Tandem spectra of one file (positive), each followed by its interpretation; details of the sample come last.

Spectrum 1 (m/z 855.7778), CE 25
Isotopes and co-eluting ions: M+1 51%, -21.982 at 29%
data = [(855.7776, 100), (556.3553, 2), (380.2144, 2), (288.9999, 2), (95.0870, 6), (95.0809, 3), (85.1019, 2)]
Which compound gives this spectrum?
Composition C54H104NaO5+; not identified further. This ion alone may not settle the call. RT = 17.2 min

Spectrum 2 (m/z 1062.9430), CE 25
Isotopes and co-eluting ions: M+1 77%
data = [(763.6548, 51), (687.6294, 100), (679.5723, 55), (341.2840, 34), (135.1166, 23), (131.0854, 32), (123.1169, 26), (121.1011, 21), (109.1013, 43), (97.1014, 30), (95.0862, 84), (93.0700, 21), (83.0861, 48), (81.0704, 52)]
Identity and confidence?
Composition C69H124NO6+; not identified further. Likely class: Glycerolipids. Estimated probability 0.98. RT = 17.2 min.
Peaks:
  81.0704 C6H9+
  83.0861 C6H11+
  93.0700 C7H9+
  95.0862 C7H11+
  97.1014 C7H13+
  109.1013 C8H13+
  121.1011 C9H13+
  123.1169 C9H15+
  131.0854 C10H11+
  135.1166 C10H15+

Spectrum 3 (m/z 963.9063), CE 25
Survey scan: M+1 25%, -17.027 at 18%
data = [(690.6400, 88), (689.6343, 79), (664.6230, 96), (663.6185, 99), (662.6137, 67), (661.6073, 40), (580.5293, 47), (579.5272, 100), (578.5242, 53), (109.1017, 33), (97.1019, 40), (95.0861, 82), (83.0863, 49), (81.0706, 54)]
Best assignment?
Composition C60H119N2O6+; not identified further. This ion alone may not settle the call. RT = 17.3 min

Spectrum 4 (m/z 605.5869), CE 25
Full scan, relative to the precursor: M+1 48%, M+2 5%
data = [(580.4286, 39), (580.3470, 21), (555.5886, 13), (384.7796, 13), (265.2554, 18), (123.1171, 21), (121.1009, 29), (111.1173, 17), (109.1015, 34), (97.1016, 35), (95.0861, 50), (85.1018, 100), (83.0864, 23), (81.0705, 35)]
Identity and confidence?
Small ions: 123.1171 C9H15+, 111.1173 C8H15+, 109.1015 C8H13+, 97.1016 C7H13+, 95.0861 C7H11+, 85.1018 C6H13+, 83.0864 C6H11+, 81.0705 C6H9+. RT = 17.4 min

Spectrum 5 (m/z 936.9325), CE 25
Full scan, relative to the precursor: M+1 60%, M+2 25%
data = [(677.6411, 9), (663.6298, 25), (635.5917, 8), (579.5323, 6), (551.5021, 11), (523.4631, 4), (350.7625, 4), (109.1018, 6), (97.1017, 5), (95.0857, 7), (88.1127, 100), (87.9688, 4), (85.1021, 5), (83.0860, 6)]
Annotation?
Small ions: 109.1018 C8H13+, 97.1017 C7H13+, 95.0857 C7H11+, 88.1127 C5H14N+, 85.1021 C6H13+, 83.0860 C6H11+. RT = 17.5 min

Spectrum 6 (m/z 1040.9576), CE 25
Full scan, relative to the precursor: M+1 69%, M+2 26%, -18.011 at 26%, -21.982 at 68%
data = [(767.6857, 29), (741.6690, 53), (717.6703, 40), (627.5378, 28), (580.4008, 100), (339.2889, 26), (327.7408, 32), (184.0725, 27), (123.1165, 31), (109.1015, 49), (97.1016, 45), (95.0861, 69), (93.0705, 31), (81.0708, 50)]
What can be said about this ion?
Composition C67H126NO6+; not identified further. Estimated probability 1.00. RT = 17.5 min.
Peaks:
  81.0708 C6H9+
  93.0705 C7H9+
  95.0861 C7H11+
  97.1016 C7H13+
  109.1015 C8H13+
  123.1165 C9H15+
  627.5378 C41H71O4+
  741.6690 C48H87NO4+•

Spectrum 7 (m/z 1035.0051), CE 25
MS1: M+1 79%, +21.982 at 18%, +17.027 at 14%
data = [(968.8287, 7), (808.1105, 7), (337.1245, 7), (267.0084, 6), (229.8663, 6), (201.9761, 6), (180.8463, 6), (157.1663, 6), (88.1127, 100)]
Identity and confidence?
Best ion formula, uncertain: C66H132NO6+. Estimated probability 0.72. RT = 17.7 min

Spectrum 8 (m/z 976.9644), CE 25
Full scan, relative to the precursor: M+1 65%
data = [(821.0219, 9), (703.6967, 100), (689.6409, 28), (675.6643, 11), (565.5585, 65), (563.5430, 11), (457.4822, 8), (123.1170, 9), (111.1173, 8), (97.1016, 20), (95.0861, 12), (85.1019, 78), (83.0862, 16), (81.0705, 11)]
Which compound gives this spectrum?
Best ion formula, uncertain: C63H126NO5+. A better scan would help confirm this. Estimated probability 0.85. RT = 17.9 min.
Peaks:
  81.0705 C6H9+
  83.0862 C6H11+
  85.1019 C6H13+
  95.0861 C7H11+
  97.1016 C7H13+
  111.1173 C8H15+
  123.1170 C9H15+
  563.5430 C37H71O3+
  565.5585 C37H73O3+

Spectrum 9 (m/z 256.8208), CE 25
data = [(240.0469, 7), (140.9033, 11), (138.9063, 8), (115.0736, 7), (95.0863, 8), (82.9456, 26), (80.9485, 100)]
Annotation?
Reads as inorganic or metal-containing ion. Estimated probability 0.80. RT = 18.3 min

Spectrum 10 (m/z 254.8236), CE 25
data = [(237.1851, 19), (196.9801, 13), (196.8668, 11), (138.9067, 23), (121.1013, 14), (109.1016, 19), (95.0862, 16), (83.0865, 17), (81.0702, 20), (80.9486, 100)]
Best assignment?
Likely salt cluster ion: Cl4Na5+. Estimated probability 0.97. The spectrum may be mixed. RT = 18.5 min

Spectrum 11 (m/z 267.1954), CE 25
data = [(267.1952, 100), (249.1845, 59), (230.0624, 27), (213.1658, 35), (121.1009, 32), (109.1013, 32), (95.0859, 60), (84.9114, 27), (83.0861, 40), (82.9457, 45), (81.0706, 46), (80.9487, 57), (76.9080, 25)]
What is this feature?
Best ion formula, uncertain: C16H27O3+. Estimated probability 0.89. The spectrum may be mixed. RT = 19.2 min.
Peaks:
  81.0706 C6H9+ loss of C10H18O3
  83.0861 C6H11+ loss of C10H16O3
  95.0859 C7H11+ loss of C9H16O3
  109.1013 C8H13+ loss of C8H14O3
  121.1009 C9H13+ loss of C7H14O3
  213.1658 C16H21+ loss of 3 H2O
  267.1952 precursor

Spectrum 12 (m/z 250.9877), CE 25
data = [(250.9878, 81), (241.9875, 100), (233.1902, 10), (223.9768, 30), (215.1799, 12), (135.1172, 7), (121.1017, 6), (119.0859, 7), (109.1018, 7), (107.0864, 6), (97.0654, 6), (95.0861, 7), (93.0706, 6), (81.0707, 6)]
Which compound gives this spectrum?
Mass differences fit HCN to 223.9768. The spectrum may be mixed. RT = 19.7 min

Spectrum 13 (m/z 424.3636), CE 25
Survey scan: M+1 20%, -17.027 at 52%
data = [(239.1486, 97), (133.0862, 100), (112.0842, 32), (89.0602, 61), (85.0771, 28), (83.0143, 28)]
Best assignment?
Best ion formula, uncertain: C22H50NO6+. A better scan would help confirm this. RT = 19.7 min

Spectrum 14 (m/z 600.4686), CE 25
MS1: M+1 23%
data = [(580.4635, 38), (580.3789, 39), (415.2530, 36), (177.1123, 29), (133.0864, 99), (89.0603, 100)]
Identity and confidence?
Likely Polidocanol, CCCCCCCCCCCCOCCOCCOCCOCCOCCOCCOCCOCCOCCO or a close isomer (C30H62O10, [M+NH4]+). Estimated probability 0.81. RT = 19.8 min.
Peaks:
  89.0603 C4H9O2+
  133.0864 C6H13O3+
  177.1123 C8H17O4+
Structure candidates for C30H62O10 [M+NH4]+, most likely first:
  81% Polidocanol, CCCCCCCCCCCCOCCOCCOCCOCCOCCOCCOCCOCCOCCO
  19% none of these

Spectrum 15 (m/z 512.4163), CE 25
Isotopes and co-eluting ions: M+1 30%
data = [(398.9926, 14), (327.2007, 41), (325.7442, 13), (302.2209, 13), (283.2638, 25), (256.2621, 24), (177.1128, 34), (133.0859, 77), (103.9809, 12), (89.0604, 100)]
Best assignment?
Best ion formula, uncertain: C26H58NO8+. This spectrum alone may not be enough to confirm it. Estimated probability 0.79. RT = 20.3 min.
Peaks:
  89.0604 C4H9O2+
  133.0859 C6H13O3+
  177.1128 C8H17O4+
Structure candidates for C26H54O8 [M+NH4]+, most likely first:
  44% Dodecylheptaglycol, CCCCCCCCCCCCOCCOCCOCCOCCOCCOCCOCCO
  56% none of these

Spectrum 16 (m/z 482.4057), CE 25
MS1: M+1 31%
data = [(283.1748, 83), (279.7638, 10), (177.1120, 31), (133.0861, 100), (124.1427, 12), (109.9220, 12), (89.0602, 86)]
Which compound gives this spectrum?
Ion C25H56NO7+, likely [M+NH4]+ of C25H52O7; structure open. A better scan would help confirm this. Estimated probability 0.84. RT = 20.3 min.
Structure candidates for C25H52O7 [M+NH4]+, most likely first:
  22% CCCCCCCCCCCCCOCCOCCOCCOCCOCCOCCO
  6% CCCCCCCCCCCC(C)OCCOCCOCCOCCOCCOCCO (in silico)
  72% none of these

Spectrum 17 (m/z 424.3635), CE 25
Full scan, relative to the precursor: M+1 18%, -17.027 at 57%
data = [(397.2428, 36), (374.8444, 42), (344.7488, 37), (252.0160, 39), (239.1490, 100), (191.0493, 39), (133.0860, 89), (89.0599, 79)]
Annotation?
Composition C22H50NO6+; not identified further. RT = 20.4 min

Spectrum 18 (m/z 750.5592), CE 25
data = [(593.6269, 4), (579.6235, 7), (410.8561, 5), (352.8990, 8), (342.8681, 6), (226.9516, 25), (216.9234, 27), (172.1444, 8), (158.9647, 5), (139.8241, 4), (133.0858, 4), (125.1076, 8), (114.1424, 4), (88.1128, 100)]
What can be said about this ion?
Small ions: 125.1076 C7H13N2+, 88.1128 C5H14N+. The spectrum may be mixed. RT = 20.5 min

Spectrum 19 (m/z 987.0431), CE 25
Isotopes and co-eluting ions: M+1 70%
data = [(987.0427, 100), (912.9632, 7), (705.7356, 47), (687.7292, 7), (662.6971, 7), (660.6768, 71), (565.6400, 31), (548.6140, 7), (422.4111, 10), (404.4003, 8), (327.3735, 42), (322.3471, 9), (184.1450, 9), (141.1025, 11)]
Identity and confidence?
Small ions: 141.1025 C7H13N2O+. RT = 20.5 min

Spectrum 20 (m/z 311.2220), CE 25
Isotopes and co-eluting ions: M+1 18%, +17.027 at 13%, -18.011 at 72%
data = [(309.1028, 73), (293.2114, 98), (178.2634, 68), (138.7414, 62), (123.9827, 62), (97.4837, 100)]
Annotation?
Best ion formula, uncertain: C18H31O4+. Some main peaks are unassigned, so the spectrum may be mixed. RT = 22.1 min

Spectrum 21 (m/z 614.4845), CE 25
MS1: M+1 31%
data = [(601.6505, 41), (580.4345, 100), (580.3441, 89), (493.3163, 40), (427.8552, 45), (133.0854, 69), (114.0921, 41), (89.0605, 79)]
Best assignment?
Best ion formula, uncertain: C31H68NO10+. Some main peaks are unassigned, so the spectrum may be mixed. RT = 22.3 min

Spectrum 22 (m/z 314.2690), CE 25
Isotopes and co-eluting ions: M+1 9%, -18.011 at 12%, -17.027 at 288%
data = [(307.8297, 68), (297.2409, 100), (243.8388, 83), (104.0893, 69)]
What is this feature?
Best ion formula, uncertain: C18H36NO3+. This ion alone may not settle the call. Some main peaks are unassigned, so the spectrum may be mixed. RT = 22.4 min

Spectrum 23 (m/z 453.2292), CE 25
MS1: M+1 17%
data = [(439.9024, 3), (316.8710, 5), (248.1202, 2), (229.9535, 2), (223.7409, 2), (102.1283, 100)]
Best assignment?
Tentative formulas, best first: C28H29N4O2+ (63% of fragment height). Small ions: 102.1283 C6H16N+. RT = 22.6 min

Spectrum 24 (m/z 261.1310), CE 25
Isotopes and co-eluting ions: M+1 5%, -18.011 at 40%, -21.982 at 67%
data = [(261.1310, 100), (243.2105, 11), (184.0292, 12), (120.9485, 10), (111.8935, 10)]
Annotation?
Composition C10H22NaO6+; not identified further. This ion alone may not settle the call. RT = 22.7 min

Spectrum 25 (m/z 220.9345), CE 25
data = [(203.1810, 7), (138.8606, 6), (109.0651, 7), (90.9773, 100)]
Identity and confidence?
Reads as inorganic or metal-containing ion. Estimated probability 0.65. RT = 22.8 min

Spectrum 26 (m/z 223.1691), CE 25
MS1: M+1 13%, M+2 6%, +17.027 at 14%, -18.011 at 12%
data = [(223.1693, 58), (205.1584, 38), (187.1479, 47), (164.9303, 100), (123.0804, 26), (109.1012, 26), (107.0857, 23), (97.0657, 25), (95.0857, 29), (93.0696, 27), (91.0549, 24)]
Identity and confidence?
Composition C14H23O2+; not identified further. RT = 23.1 min

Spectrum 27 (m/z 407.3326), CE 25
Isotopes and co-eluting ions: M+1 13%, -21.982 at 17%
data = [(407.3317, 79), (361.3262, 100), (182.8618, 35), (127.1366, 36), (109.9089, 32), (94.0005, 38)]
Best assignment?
Best ion formula, uncertain: C23H45NNaO3+. What was isolated is the M+1 isotope of that ion. RT = 23.9 min

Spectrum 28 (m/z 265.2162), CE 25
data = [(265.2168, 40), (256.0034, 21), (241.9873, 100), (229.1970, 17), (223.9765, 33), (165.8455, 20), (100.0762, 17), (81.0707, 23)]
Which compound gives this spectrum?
Best ion formula, uncertain: C17H29O2+. This ion alone may not settle the call. The spectrum may be mixed. RT = 24.0 min

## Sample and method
Organism: Homo sapiens
Mass spectrometer: Thermo Q Exactive Orbitrap
Genotype: STBD1 knockdown (shSTBD1)
Method: positive ion mode
Strain: RCC4
Material: renal cancer cells
Extract: methanol-chloroform lipid extraction
Medium: DMEM with 10% fetal bovine serum
Data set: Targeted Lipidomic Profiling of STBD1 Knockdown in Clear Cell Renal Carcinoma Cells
